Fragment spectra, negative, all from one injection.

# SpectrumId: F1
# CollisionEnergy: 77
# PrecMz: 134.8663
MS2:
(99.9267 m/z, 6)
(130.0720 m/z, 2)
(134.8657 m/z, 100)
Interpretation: Likely inorganic or metal-containing ion. This scan alone may not settle the call. The spectrum may be mixed. Eluted at 6.6 min.

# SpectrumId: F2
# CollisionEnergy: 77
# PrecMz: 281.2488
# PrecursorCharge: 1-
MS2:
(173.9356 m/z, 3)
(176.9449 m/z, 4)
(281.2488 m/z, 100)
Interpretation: Tentative composition C18H33O2-. This scan alone may not settle the call. Eluted at 6.7 min.

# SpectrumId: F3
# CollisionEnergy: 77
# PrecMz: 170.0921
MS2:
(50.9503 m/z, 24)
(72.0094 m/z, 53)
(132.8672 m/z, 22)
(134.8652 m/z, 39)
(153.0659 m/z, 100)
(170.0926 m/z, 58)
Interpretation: Mass differences fit NH3 to 153.0659. Eluted at 6.6 min.

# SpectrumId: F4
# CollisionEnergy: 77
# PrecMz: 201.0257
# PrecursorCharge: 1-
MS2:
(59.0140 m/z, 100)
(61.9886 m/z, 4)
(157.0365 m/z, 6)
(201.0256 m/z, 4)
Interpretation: Ranked ion formulas (unconfirmed): C5H13O4S2- (60% of fragment height). Eluted at 6.6 min.

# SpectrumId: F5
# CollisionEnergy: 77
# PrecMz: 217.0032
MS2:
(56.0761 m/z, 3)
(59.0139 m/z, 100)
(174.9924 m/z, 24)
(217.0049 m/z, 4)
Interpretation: Likely formula C3H8O6S ([M+HCOO]-, ion C4H9O8S-). This ion alone may not settle the call. Eluted at 6.7 min.
Peaks:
- 217.0049: C4H9O8S- precursor
- 174.9924: C2H7O7S- (loss of C2H2O)
- 59.0139: C2H3O2-

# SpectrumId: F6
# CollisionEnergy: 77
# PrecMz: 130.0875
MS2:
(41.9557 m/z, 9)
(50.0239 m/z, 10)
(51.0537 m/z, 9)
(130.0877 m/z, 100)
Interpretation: The ion is C6H12NO2-. This scan alone may not settle the call. Eluted at 6.7 min.

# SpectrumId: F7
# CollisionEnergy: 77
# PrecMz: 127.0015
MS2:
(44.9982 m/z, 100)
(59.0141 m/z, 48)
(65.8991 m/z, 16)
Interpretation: Reads as salt cluster ion (C3H4O4Na-). Eluted at 6.6 min.

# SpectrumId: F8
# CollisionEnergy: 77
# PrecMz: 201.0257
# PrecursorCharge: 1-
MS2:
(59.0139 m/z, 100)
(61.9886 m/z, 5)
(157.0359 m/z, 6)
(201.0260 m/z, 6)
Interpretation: Ranked ion formulas (unconfirmed): C5H13O4S2- (50% of fragment height). Eluted at 6.7 min.

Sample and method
Organism: Escherichia coli
Mass spectrometer: Thermo Orbitrap Exploris 240
Run details: time: 4 h; material: bacterial cell pellet; strain: clinical isolate; dose: 4x MIC
Project: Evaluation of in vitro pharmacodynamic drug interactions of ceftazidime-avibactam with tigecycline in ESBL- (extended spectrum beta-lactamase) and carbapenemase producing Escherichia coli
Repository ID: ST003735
